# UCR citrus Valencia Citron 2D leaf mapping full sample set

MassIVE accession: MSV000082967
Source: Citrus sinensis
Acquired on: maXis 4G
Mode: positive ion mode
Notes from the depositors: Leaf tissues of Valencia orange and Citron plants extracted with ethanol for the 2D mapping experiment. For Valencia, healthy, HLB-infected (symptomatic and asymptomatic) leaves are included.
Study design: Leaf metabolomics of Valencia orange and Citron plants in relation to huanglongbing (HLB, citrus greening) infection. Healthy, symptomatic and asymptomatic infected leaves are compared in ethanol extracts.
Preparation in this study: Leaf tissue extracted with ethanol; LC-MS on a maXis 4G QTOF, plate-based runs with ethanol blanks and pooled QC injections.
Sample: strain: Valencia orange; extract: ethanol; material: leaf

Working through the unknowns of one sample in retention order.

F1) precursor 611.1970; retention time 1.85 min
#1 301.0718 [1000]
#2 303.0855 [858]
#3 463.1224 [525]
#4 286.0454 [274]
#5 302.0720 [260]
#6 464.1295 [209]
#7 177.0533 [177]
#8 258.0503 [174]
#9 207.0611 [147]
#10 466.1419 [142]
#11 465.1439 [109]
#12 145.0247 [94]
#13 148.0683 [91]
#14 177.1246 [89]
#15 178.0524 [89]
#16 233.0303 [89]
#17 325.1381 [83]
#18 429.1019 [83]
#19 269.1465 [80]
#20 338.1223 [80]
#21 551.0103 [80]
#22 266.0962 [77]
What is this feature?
[M+H]+ of C28H34O15; probably Hesperidin, COc1ccc(C2CC(=O)c3c(O)cc(OC4OC(COC5OC(C)C(O)C(O)C5O)C(O)C(O)C4O)cc3O2)cc1O or a near isomer. (p = 0.82).
Peak formulas, by exact mass: 177.0533 C10H9O3+ | 233.0303 C8H9O8+ | 301.0718 C16H13O6+ | 303.0855 C16H15O6+ | 429.1019 C18H21O12+ (C10H14O3 lost) | 463.1224 C22H23O11+ (C6H12O4 lost)
Candidates for C28H34O15 [M+H]+, with the chance of each: Hesperidin, COc1ccc(C2CC(=O)c3c(O)cc(OC4OC(COC5OC(C)C(O)C(O)C5O)C(O)C(O)C4O)cc3O2)cc1O, p=19% | Neohesperidin, COc1ccc(C2CC(=O)c3c(O)cc(OC4OC(CO)C(O)C(O)C4OC4OC(C)C(O)C(O)C4O)cc3O2)cc1O, p=7% | COc1ccc(C=CC(=O)c2c(O)cc(OC3OC(CO)C(O)C(O)C3OC3OC(C)C(O)C(O)C3O)cc2O)cc1O, p=5% | Clematin, COc1cc(C2CC(=O)c3c(O)cc(OC4OC(COC5OC(C)C(O)C(O)C5O)C(O)C(O)C4O)cc3O2)ccc1O, p=3% | COc1cc(O)cc(C2CC(=O)c3c(O)cc(OC4OC(CO)C(O)C(O)C4OC4OC(C)C(O)C(O)C4O)cc3O2)c1, p=3% | not listed, p=63%

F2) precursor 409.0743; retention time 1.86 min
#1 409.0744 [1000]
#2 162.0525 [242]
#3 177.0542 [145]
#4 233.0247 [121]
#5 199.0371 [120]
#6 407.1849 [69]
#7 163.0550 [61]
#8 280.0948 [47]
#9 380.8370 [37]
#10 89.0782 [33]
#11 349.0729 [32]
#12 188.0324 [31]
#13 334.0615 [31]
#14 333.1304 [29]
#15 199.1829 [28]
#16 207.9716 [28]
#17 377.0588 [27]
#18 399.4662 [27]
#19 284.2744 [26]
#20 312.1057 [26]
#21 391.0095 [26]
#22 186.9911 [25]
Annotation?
Best ion formula, uncertain: C16H18NaO11+. (p = 0.53).
Peak formulas, by exact mass: 177.0542 C10H9O3+ | 233.0247 C6H10NaO8+ (C10H8O3 lost) | 409.0744 precursor
Candidates for C16H18O11 [M+Na]+, with the chance of each: O-Feruloylgalactaric acid, COc1cc(C=CC(=O)OC(C(=O)O)C(O)C(O)C(O)C(=O)O)ccc1O, p=21% | not listed, p=79%

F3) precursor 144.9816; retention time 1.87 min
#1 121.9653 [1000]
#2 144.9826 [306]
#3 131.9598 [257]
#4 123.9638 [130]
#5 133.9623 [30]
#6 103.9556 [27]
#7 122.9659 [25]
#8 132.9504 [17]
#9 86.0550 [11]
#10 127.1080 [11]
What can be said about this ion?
Likely inorganic or metal-containing ion. (p = 0.80)

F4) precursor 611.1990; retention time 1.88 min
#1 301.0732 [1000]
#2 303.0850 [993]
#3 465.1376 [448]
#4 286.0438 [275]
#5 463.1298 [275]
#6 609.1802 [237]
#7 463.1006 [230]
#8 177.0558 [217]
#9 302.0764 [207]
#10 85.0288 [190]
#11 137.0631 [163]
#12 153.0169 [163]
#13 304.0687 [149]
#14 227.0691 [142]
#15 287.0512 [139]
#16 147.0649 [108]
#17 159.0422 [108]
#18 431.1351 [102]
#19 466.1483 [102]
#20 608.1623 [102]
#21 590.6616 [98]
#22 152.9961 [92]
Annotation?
[M+H]+ of C28H34O15; probably Hesperidin, COc1ccc(C2CC(=O)c3c(O)cc(OC4OC(COC5OC(C)C(O)C(O)C5O)C(O)C(O)C4O)cc3O2)cc1O or a near isomer. (p = 0.82).
Peak formulas, by exact mass: 85.0288 C4H5O2+ | 147.0649 C6H11O4+ | 153.0169 C7H5O4+ | 227.0691 C14H11O3+ | 301.0732 C9H17O11+ | 303.0850 C16H15O6+ | 431.1351 C22H23O9+ (C6H12O6 lost) | 463.1006 C25H19O9+ (C3H16O6 lost) | 465.1376 C22H25O11+ (C6H10O4 lost)
Candidates for C28H34O15 [M+H]+, with the chance of each: Hesperidin, COc1ccc(C2CC(=O)c3c(O)cc(OC4OC(COC5OC(C)C(O)C(O)C5O)C(O)C(O)C4O)cc3O2)cc1O, p=48% | Neohesperidin, COc1ccc(C2CC(=O)c3c(O)cc(OC4OC(CO)C(O)C(O)C4OC4OC(C)C(O)C(O)C4O)cc3O2)cc1O, p=4% | not listed, p=48%

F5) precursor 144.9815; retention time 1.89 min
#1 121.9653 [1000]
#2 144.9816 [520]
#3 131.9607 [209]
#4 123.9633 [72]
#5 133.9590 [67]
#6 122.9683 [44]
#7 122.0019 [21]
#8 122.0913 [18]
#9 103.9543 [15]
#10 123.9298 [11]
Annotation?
Likely inorganic or metal-containing ion. (p = 0.80)

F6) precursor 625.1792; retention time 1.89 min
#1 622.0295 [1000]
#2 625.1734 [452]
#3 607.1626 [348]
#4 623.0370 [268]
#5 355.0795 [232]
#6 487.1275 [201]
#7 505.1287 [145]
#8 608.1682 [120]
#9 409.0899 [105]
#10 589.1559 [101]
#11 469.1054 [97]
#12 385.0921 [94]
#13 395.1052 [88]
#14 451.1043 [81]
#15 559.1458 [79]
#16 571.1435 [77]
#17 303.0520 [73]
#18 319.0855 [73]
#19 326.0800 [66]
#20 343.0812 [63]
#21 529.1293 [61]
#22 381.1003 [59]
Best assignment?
Ion formula C28H33O16+; adduct and structure open. This scan alone may not settle the call.

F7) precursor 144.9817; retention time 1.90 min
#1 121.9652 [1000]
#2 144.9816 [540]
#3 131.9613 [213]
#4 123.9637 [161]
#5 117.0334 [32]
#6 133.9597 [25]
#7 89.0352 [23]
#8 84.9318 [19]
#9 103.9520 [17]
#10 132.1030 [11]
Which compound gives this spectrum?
Likely inorganic or metal-containing ion. (p = 0.80)

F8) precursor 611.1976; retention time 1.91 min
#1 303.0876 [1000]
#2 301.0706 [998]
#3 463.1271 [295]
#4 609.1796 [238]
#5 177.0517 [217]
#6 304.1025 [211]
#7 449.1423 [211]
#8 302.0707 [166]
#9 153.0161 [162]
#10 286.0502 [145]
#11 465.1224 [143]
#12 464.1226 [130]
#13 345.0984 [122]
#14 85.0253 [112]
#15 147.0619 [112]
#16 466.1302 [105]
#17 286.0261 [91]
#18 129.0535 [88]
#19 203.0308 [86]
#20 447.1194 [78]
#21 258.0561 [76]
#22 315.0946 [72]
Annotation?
[M+H]+ of C28H34O15; probably Hesperidin, COc1ccc(C2CC(=O)c3c(O)cc(OC4OC(COC5OC(C)C(O)C(O)C5O)C(O)C(O)C4O)cc3O2)cc1O or a near isomer. Likely class: Flavonoids. (p = 0.77).
Peak formulas, by exact mass: 129.0535 C6H9O3+ | 301.0706 C16H13O6+ | 303.0876 C16H15O6+ | 345.0984 C18H17O7+ | 449.1423 C22H25O10+ (C6H10O5 lost) | 465.1224 C18H25O14+ (C10H10O lost)
Candidates for C28H34O15 [M+H]+, with the chance of each: Hesperidin, COc1ccc(C2CC(=O)c3c(O)cc(OC4OC(COC5OC(C)C(O)C(O)C5O)C(O)C(O)C4O)cc3O2)cc1O, p=33% | Neohesperidin, COc1ccc(C2CC(=O)c3c(O)cc(OC4OC(CO)C(O)C(O)C4OC4OC(C)C(O)C(O)C4O)cc3O2)cc1O, p=4% | Clematin, COc1cc(C2CC(=O)c3c(O)cc(OC4OC(COC5OC(C)C(O)C(O)C5O)C(O)C(O)C4O)cc3O2)ccc1O, p=4% | COc1ccc(C=CC(=O)c2c(O)cc(OC3OC(CO)C(O)C(O)C3OC3OC(C)C(O)C(O)C3O)cc2O)cc1O, p=4% | not listed, p=55%
